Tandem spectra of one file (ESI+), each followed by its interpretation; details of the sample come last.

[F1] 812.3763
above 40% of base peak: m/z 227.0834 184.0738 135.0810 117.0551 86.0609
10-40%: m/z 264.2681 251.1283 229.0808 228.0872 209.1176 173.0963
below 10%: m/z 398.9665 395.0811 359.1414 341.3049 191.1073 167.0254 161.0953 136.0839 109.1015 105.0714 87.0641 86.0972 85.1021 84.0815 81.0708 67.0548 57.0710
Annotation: Low-mass fragments fit 117.0551 C5H9O3+, 86.0972 C5H12N+, 86.0609 C4H8NO+. Formula: undetermined. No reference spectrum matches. It comes off at 12.8 min.

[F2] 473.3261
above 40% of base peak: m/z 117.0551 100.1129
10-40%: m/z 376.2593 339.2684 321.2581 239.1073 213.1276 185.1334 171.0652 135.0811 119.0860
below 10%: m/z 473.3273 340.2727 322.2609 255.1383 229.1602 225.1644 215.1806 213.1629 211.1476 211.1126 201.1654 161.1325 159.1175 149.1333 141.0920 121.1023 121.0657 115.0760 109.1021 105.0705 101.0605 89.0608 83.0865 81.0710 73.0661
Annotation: Low-mass fragments fit 161.1325 C12H17+, 159.1175 C12H15+, 149.1333 C11H17+, 141.0920 C8H13O2+, 135.0811 C9H11O+, 121.1023 C9H13+, 121.0657 C8H9O+, 119.0860 C9H11+, 117.0551 C5H9O3+, 115.0760 C6H11O2+, 109.1021 C8H13+, 105.0705 C8H9+, 101.0605 C5H9O2+, 100.1129 C6H14N+, 89.0608 C4H9O2+, 83.0865 C6H11+, 81.0710 C6H9+. Formula: undetermined. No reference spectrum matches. It comes off at 12.8 min.

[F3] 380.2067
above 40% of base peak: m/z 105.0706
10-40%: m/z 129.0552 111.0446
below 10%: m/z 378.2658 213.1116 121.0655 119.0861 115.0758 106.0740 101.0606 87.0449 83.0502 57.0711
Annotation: C20H30NO6+; most likely C20H26O6 as [M+NH4]+. No structure assigned. It comes off at 12.8 min.
Peaks: 105.0706 = C8H9+ | 111.0446 = C6H7O2+ | 115.0758 = C6H11O2+ | 129.0552 = C6H9O3+ | 213.1116 = C11H17O4+

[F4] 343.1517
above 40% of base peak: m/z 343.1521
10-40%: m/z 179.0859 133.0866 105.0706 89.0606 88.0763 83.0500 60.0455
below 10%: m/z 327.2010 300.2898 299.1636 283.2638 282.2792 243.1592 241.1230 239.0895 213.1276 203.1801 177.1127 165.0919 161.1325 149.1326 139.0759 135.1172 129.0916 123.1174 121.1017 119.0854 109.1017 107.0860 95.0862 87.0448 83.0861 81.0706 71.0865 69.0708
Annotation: Tentative composition C18H24NaO5+. It comes off at 12.9 min.
Peaks: 69.0708 = C5H9+ | 71.0865 = C5H11+ | 81.0706 = C6H9+ | 83.0500 = C5H7O+ | 83.0861 = C6H11+ | 87.0448 = C4H7O2+ | 95.0862 = C7H11+ | 105.0706 = C8H9+ | 107.0860 = C8H11+ | 109.1017 = C8H13+ | 119.0854 = C9H11+ | 121.1017 = C9H13+ | 123.1174 = C9H15+ | 129.0916 = C7H13O2+ | 135.1172 = C10H15+ | 139.0759 = C8H11O2+ | 149.1326 = C11H17+ | 161.1325 = C12H17+ | 165.0919 = C10H13O2+ | 179.0859 = C14H11+ | 203.1801 = C15H23+ | 213.1276 = C15H17O+ | 239.0895 = C10H16NaO5+ | 241.1230 = C16H17O2+ | 299.1636 = C17H24NaO3+ (CO2 lost) | 343.1521 = C18H24NaO5+ (precursor)

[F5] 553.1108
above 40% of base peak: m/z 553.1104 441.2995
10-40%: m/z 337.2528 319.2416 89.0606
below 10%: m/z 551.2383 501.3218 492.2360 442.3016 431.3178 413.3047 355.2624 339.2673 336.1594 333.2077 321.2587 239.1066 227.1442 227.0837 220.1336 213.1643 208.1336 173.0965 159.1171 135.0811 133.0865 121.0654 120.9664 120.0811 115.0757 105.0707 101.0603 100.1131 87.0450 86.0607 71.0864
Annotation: Low-mass fragments fit 159.1171 C12H15+, 135.0811 C9H11O+, 120.0811 C8H10N+, 105.0707 C8H9+, 101.0603 C5H9O2+, 100.1131 C6H14N+, 89.0606 C4H9O2+, 86.0607 C4H8NO+, 71.0864 C5H11+. Formula: undetermined. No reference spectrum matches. It comes off at 12.9 min.

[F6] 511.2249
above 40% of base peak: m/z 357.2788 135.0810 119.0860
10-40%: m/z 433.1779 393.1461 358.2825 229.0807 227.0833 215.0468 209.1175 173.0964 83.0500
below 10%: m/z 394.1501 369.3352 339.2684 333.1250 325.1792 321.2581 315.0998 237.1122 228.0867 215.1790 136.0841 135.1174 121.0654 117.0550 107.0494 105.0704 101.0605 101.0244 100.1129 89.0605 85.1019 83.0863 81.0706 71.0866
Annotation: C30H36ClO5+; most likely C30H35ClO5 as [M+H]+. No structure assigned. A better scan would help confirm this. It comes off at 12.8 min.
Peaks: 71.0866 = C5H11+ | 83.0500 = C5H7O+ | 85.1019 = C6H13+ | 101.0244 = C4H5O3+ | 101.0605 = C5H9O2+ | 105.0704 = C8H9+ | 107.0494 = C7H7O+ | 117.0550 = C5H9O3+ | 119.0860 = C9H11+ | 121.0654 = C8H9O+ | 135.0810 = C9H11O+ | 135.1174 = C10H15+ | 173.0964 = C12H13O+ | 209.1175 = C12H17O3+ | 215.0468 = C10H12ClO3+ | 227.0833 = C12H16ClO2+ | 237.1122 = C13H17O4+ | 321.2581 = C24H33+ | 333.1250 = C19H22ClO3+ | 393.1461 = C21H26ClO5+ | 433.1779 = C24H30ClO5+ (C6H6 lost)

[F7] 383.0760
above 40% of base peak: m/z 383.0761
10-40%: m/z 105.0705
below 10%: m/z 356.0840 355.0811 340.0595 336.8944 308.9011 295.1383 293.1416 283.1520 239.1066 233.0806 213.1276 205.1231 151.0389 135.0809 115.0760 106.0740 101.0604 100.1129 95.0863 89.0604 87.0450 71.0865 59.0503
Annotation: Neutral losses: CO to 355.0811. Low-mass fragments fit 115.0760 C6H11O2+, 105.0705 C8H9+, 101.0604 C5H9O2+, 100.1129 C6H14N+, 89.0604 C4H9O2+, 87.0450 C4H7O2+, 71.0865 C5H11+, 59.0503 C3H7O+. Formula: undetermined. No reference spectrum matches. It comes off at 12.7 min.

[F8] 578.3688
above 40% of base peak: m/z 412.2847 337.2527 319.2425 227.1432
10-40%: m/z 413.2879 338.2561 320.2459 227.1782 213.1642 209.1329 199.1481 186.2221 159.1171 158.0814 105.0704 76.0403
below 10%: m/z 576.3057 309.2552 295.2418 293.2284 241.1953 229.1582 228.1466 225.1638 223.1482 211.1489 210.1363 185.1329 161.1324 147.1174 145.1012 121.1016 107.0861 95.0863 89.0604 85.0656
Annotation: C32H52NO8+; most likely C32H51NO8 as [M+H]+. No structure assigned. It comes off at 12.7 min.
Peaks: 76.0403 = C2H6NO2+ | 85.0656 = C5H9O+ | 95.0863 = C7H11+ | 105.0704 = C8H9+ | 107.0861 = C8H11+ | 121.1016 = C9H13+ | 145.1012 = C11H13+ | 147.1174 = C11H15+ | 158.0814 = C7H12NO3+ | 159.1171 = C12H15+ | 161.1324 = C12H17+ | 185.1329 = C14H17+ | 186.2221 = C12H28N+ | 199.1481 = C15H19+ | 209.1329 = C16H17+ | 211.1489 = C16H19+ | 213.1642 = C16H21+ | 223.1482 = C17H19+ | 225.1638 = C17H21+ | 227.1432 = C16H19O+ | 229.1582 = C16H21O+ | 241.1953 = C18H25+ | 293.2284 = C22H29+ | 295.2418 = C22H31+ | 337.2527 = C24H33O+ | 412.2847 = C26H38NO3+

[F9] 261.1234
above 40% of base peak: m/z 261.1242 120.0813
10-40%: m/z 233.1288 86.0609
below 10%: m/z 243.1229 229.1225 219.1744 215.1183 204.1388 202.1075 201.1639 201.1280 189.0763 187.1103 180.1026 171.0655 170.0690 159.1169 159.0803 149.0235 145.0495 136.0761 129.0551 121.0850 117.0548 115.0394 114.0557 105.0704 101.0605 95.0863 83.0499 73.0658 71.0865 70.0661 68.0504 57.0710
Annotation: Tentative composition C14H17N2O3+. Likely class: Carboxylic acids and derivatives. It comes off at 12.9 min.
Peaks: 70.0661 = C4H8N+ | 71.0865 = C5H11+ | 73.0658 = C4H9O+ | 86.0609 = C4H8NO+ | 101.0605 = C5H9O2+ | 105.0704 = C8H9+ | 114.0557 = C5H8NO2+ | 120.0813 = C8H10N+ | 129.0551 = C6H9O3+ | 136.0761 = C8H10NO+ | 149.0235 = C8H5O3+ | 159.0803 = C11H11O+ | 180.1026 = C10H14NO2+ (C4H3NO lost) | 215.1183 = C13H15N2O+ (CH2O2 lost) | 233.1288 = C13H17N2O2+ (CO lost) | 261.1242 = C14H17N2O3+ (precursor)

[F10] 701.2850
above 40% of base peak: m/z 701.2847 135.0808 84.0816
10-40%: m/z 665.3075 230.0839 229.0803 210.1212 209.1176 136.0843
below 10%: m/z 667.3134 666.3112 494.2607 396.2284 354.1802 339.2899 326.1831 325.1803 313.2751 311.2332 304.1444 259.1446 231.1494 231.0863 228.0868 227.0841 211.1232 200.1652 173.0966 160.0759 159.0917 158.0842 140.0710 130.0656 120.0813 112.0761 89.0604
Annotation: Low-mass fragments fit 130.0656 C9H8N+, 84.0816 C5H10N+. Formula: undetermined. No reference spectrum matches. It comes off at 12.7 min.

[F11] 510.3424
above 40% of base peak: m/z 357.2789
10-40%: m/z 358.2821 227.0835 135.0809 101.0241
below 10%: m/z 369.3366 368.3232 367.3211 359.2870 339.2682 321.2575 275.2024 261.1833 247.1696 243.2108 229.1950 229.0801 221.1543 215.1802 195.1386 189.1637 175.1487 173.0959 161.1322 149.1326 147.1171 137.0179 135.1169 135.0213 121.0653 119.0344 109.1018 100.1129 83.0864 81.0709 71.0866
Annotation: Likely CC(CCC(=O)O)C1CCC2C3C(O)CC4CC(OC(=O)CCC(=O)O)CCC4(C)C3CCC12C or a close isomer (C28H44O7, [M+NH4]+). Likely class: Steroids and steroid derivatives. It comes off at 12.7 min.
Possible structures for C28H44O7 [M+NH4]+ (probability): 0.25 CC(CCC(=O)O)C1CCC2C3C(O)CC4CC(OC(=O)CCC(=O)O)CCC4(C)C3CCC12C | 0.08 CC(CCC(=O)O)C1CCC2C3CCC4CC(OC(=O)CCC(=O)O)CCC4(C)C3CC(O)C12C | 0.67 other
Peaks: 101.0241 = C4H5O3+ | 119.0344 = C4H7O4+ | 135.0809 = C9H11O+ | 173.0959 = C12H13O+ | 215.1802 = C16H23+ | 221.1543 = C14H21O2+ | 247.1696 = C16H23O2+ | 275.2024 = C18H27O2+ | 357.2789 = C24H37O2+ | 367.3211 = C23H43O3+ | 369.3366 = C23H45O3+

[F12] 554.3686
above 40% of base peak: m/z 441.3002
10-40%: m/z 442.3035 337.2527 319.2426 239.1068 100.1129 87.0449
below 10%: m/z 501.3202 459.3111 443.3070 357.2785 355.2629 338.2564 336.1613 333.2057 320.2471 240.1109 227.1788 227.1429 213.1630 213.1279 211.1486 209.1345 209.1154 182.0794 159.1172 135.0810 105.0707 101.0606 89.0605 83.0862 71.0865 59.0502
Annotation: Tentative composition C30H52NO8+. It comes off at 12.8 min.
Peaks: 87.0449 = C4H7O2+ | 105.0707 = C8H9+ | 135.0810 = C9H11O+ | 213.1279 = C15H17O+ | 227.1429 = C16H19O+ | 239.1068 = C16H15O2+ | 441.3002 = C28H41O4+ | 501.3202 = C30H45O6+ (2 H2O + NH3 lost)

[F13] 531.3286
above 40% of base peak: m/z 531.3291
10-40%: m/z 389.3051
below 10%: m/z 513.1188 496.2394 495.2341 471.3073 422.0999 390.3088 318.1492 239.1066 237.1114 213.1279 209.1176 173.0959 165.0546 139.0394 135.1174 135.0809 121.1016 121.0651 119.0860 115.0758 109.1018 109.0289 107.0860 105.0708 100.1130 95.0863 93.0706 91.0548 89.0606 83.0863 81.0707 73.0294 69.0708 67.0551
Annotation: C29H48NaO7+; most likely C29H48O7 as [M+Na]+. No structure assigned. It comes off at 12.8 min.
Peaks: 67.0551 = C5H7+ | 69.0708 = C5H9+ | 73.0294 = C3H5O2+ | 81.0707 = C6H9+ | 83.0863 = C6H11+ | 91.0548 = C7H7+ | 93.0706 = C7H9+ | 95.0863 = C7H11+ | 105.0708 = C8H9+ | 107.0860 = C8H11+ | 109.0289 = C6H5O2+ | 109.1018 = C8H13+ | 115.0758 = C6H11O2+ | 119.0860 = C9H11+ | 121.0651 = C8H9O+ | 121.1016 = C9H13+ | 135.0809 = C9H11O+ | 135.1174 = C10H15+ | 139.0394 = C7H7O3+ | 165.0546 = C9H9O3+ | 173.0959 = C12H13O+ | 209.1176 = C12H17O3+ | 213.1279 = C15H17O+ | 237.1114 = C11H18NaO4+ | 239.1066 = C16H15O2+ | 471.3073 = C27H44NaO5+ (C2H4O2 lost) | 531.3291 = C29H48NaO7+ (precursor)

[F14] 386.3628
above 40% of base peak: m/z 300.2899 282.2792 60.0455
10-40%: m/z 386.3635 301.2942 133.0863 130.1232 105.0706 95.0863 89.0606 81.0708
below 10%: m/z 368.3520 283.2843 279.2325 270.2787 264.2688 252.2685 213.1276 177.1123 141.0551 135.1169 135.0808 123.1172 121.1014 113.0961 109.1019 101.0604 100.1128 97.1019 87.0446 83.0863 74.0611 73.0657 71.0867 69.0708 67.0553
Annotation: Likely the lipid Cer 23:0;O2 (C23H47NO3, [M+H]+). It comes off at 12.7 min.
Peaks: 60.0455 = C2H6NO+ | 67.0553 = C5H7+ | 69.0708 = C5H9+ | 71.0867 = C5H11+ | 73.0657 = C4H9O+ | 74.0611 = C3H8NO+ | 81.0708 = C6H9+ | 83.0863 = C6H11+ | 95.0863 = C7H11+ | 97.1019 = C7H13+ | 100.1128 = C6H14N+ | 105.0706 = C8H9+ | 109.1019 = C8H13+ | 113.0961 = C7H13O+ | 121.1014 = C9H13+ | 123.1172 = C9H15+ | 130.1232 = C7H16NO+ | 135.0808 = C9H11O+ | 135.1169 = C10H15+ | 252.2685 = C17H34N+ | 270.2787 = C17H36NO+ | 282.2792 = C18H36NO+ | 300.2899 = C18H38NO2+ (C5H10O lost) | 368.3520 = C23H46NO2+ (H2O lost) | 386.3635 = C23H48NO3+ (precursor)

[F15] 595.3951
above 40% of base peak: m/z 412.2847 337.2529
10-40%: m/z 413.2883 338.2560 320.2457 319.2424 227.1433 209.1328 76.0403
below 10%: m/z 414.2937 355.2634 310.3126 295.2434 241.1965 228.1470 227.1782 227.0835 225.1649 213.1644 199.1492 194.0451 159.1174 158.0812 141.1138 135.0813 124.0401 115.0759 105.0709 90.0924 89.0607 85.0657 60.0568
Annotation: Tentative composition C32H55N2O8+. Likely class: Steroids and steroid derivatives. It comes off at 12.7 min.
Peaks: 76.0403 = C2H6NO2+ | 105.0709 = C8H9+ | 158.0812 = C7H12NO3+ | 159.1174 = C12H15+ | 194.0451 = C9H8NO4+ | 199.1492 = C15H19+ | 209.1328 = C16H17+ | 213.1644 = C16H21+ | 227.1433 = C16H19O+ | 319.2424 = C24H31+ | 355.2634 = C24H35O2+ | 412.2847 = C23H40O6+•

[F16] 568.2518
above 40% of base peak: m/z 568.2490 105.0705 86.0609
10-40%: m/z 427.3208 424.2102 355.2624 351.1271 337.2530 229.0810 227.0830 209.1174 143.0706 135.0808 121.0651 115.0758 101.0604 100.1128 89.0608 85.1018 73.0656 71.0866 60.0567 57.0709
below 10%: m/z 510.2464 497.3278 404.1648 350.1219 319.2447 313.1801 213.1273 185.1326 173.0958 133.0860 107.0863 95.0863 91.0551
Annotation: Low-mass fragments fit 107.0863 C8H11+, 105.0705 C8H9+, 101.0604 C5H9O2+, 100.1128 C6H14N+, 95.0863 C7H11+, 91.0551 C7H7+, 89.0608 C4H9O2+, 86.0609 C4H8NO+, 85.1018 C6H13+, 73.0656 C4H9O+, 71.0866 C5H11+, 57.0709 C4H9+. Ranked ion formulas (unconfirmed): C29H39NNaO9+, score 0.10. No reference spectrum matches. It comes off at 12.8 min.

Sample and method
Organism: Fusarium fujikuroi
Mass spectrometer: Q Exactive
Treatment: unconditioned medium control
Medium: low-nitrogen ICI medium (6 mM NH4NO3)
Material: culture extract
Project: Fusarium
Keywords: Co-Culture 10% ICI 100% ICI
